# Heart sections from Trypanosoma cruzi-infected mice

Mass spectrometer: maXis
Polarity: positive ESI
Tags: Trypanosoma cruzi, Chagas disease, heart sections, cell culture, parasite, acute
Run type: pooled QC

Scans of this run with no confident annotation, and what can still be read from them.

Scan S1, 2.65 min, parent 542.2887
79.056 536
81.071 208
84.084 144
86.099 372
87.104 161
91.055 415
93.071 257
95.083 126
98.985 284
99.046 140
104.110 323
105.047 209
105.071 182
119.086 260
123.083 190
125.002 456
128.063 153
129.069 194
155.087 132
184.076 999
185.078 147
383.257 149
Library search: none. No confident formula. Low-mass fragments fit 104.110 C5H14NO+, 86.099 C5H12N+. Commonly read as 104.110 (choline), though other structures fit.

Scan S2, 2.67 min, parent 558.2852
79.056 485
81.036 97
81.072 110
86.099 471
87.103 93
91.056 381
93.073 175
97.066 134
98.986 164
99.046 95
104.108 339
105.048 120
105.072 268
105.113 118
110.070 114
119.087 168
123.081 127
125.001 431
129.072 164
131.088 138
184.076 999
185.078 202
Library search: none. No confident formula. Low-mass fragments fit 104.108 C5H14NO+, 93.073 C7H9+, 86.099 C5H12N+, 81.072 C6H9+. Commonly read as 104.108 (choline), though other structures fit.

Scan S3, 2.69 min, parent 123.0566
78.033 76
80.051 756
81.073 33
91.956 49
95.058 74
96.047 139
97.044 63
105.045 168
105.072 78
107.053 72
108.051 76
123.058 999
[M+H]+ of C6H6N2O, probably Nicotinamide, NC(=O)c1cccnc1. Likely class: Pyridines and derivatives. A better scan would help confirm this. Confidence 0.80.
Possible structures for C6H6N2O [M+H]+ (probability): Nicotinamide, NC(=O)c1cccnc1 0.80; none of these 0.20
Peaks: 123.058 C6H7N2O+ (precursor); 105.045 C6H5N2+ (H2O lost); 96.047 C5H6NO+ (HCN lost); 80.051 C5H6N+ (HNCO lost); 78.033 C5H4N+ (CH3NO lost)

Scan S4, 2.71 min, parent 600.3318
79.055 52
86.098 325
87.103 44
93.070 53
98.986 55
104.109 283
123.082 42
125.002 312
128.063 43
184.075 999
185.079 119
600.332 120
Composition C30H51NO9P+; not identified further. Likely class: Glycerophospholipids. Confidence 0.94.
Peaks: 600.332 C30H51NO9P+ (precursor); 184.075 C5H15NO4P+; 123.082 C8H11O+; 104.109 C5H14NO+; 98.986 H4O4P+; 93.070 C7H9+; 86.098 C5H12N+; 79.055 C6H7+

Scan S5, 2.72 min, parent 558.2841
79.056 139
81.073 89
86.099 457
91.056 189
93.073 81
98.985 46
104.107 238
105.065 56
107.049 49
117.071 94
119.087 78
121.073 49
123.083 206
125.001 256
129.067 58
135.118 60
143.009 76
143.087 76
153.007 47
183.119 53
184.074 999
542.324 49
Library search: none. No confident formula. Low-mass fragments fit 104.107 C5H14NO+, 93.073 C7H9+, 86.099 C5H12N+, 79.056 C6H7+. Commonly read as 104.107 (choline), though other structures fit.

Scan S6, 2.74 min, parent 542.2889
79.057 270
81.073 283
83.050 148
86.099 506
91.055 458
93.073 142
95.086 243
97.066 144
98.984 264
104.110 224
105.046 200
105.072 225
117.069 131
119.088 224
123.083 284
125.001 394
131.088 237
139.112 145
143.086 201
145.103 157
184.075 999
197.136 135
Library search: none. No confident formula. Low-mass fragments fit 104.110 C5H14NO+, 93.073 C7H9+, 86.099 C5H12N+, 81.073 C6H9+, 79.057 C6H7+. Commonly read as 104.110 (choline), though other structures fit.

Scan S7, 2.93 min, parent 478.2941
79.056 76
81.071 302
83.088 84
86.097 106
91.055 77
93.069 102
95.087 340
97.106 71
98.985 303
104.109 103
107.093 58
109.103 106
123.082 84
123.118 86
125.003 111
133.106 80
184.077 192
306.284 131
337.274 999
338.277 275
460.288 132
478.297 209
Best ion formula, uncertain: C23H45NO7P+. Confidence 0.83.
Peaks: 478.297 C23H45NO7P+ (precursor); 460.288 C23H43NO6P+ (H2O lost); 337.274 C21H37O3+; 306.284 C20H36NO+; 123.118 C9H15+; 123.082 C8H11O+; 109.103 C8H13+; 104.109 C5H14NO+; 98.985 H4O4P+; 95.087 C7H11+; 93.069 C7H9+; 91.055 C7H7+; 86.097 C5H12N+; 83.088 C6H11+; 81.071 C6H9+; 79.056 C6H7+

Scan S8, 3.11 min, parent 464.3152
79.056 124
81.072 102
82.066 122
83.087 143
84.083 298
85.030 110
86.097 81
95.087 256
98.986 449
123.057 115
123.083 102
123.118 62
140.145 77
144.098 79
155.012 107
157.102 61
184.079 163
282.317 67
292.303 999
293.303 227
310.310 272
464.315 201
Tentatively the lipid LPE O-18:2 (C23H46NO6P, [M+H]+). Confidence 0.68.
Peaks: 464.315 C23H47NO6P+ (precursor); 292.303 C20H38N+; 282.317 C19H40N+; 184.079 C12H10NO+; 157.102 C12H13+; 155.012 C3H8O5P+; 140.145 C9H18N+; 123.118 C9H15+; 123.083 C8H11O+; 98.986 H4O4P+; 95.087 C7H11+; 86.097 C5H12N+; 85.030 C4H5O2+; 84.083 C5H10N+; 83.087 C6H11+; 82.066 C5H8N+; 81.072 C6H9+; 79.056 C6H7+

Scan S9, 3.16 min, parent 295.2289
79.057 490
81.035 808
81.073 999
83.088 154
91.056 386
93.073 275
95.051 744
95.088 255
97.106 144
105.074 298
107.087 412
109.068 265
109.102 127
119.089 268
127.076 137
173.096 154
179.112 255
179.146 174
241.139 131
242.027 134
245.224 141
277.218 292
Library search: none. No confident formula. Low-mass fragments fit 109.068 C7H9O+, 95.088 C7H11+, 83.088 C6H11+, 81.073 C6H9+, 79.057 C6H7+.

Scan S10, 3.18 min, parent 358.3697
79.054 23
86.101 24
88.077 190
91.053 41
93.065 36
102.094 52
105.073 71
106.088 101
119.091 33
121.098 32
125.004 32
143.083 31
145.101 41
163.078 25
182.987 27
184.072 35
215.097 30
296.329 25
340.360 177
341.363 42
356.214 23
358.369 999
Best ion formula, uncertain: C22H48NO2+.

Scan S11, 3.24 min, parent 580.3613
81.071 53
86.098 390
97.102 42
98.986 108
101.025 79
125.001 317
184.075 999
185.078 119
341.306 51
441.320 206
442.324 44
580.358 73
Likely formula C28H54NO9P ([M+H]+, ion C28H55NO9P+). Confidence 0.83.
Peaks: 441.320 C25H46O4P+; 341.306 C21H41O3+; 184.075 C5H15NO4P+; 101.025 C4H5O3+; 98.986 H4O4P+; 97.102 C7H13+; 86.098 C5H12N+; 81.071 C6H9+

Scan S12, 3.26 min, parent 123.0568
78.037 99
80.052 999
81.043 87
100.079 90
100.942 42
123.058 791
[M+H]+ of C6H6N2O; best candidate, uncertain: Nicotinamide, NC(=O)c1cccnc1. Likely class: Pyridines and derivatives. A better scan would help confirm this. Confidence 0.60.
Possible structures for C6H6N2O [M+H]+ (probability): Nicotinamide, NC(=O)c1cccnc1 0.60; none of these 0.40
Peaks: 123.058 C6H7N2O+ (precursor); 80.052 C5H6N+ (HNCO lost); 78.037 C5H4N+ (CH3NO lost)

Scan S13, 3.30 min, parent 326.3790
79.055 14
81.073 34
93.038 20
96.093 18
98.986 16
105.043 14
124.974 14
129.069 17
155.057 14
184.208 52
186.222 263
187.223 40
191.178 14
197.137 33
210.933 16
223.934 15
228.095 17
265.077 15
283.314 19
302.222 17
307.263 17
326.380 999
[M]+ of C22H48N; a weak lead is Didecyl-dimethylammonium, CCCCCCCCCC[N+](C)(C)CCCCCCCCCC or something close to it. Likely class: Organonitrogen compounds. Confidence 0.58.
Possible structures for C22H48N [M]+ (probability): Didecyl-dimethylammonium, CCCCCCCCCC[N+](C)(C)CCCCCCCCCC 0.58; none of these 0.42
Peaks: 326.380 C22H48N+ (precursor); 186.222 C12H28N+; 184.208 C12H26N+

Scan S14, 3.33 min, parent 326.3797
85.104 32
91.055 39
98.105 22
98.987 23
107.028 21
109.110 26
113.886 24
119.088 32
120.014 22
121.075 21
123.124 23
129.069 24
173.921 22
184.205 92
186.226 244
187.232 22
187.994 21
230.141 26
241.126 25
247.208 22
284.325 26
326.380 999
Best ion formula, uncertain: C22H48N+.

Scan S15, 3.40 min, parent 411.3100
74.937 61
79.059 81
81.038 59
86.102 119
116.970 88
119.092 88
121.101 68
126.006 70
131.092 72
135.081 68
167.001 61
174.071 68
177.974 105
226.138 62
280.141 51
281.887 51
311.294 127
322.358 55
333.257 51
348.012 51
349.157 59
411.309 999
Best ion formula, uncertain: C22H44NaO5+. Another ion of the same compound would help confirm this.
